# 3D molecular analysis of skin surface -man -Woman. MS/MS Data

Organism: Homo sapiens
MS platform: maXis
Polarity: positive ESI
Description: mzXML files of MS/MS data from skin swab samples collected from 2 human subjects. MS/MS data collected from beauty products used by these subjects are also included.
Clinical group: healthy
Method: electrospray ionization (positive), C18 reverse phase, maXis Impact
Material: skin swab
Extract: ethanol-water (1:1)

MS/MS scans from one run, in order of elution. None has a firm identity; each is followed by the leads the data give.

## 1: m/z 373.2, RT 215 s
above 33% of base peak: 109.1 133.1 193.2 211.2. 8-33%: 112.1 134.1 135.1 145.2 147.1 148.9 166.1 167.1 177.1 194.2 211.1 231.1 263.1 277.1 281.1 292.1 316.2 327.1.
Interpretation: Ion formula probably C19H33O7+. A better scan would help confirm this.

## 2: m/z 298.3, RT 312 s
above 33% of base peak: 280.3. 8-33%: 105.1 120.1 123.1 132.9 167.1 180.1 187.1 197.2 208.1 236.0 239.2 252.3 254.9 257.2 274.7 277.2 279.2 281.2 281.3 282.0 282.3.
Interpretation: Ion formula probably C18H36NO2+. A better scan would help confirm this.

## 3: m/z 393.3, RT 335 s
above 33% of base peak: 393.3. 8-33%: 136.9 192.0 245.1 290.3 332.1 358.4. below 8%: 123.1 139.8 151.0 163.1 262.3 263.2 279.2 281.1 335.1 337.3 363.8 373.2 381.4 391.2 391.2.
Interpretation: Ion formula probably C21H42N2NaO3+. Another ion of the same compound would help confirm this.

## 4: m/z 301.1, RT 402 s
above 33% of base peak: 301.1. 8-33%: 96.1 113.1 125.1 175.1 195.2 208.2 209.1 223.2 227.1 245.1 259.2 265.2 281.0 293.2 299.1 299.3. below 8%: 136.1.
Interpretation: Ion formula probably C16H22NaO4+. Another ion of the same compound would help confirm this.

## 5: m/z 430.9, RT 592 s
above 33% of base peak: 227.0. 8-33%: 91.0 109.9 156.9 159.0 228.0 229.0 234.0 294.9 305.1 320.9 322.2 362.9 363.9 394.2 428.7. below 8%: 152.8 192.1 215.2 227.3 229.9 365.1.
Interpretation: Likely inorganic or metal-containing ion.
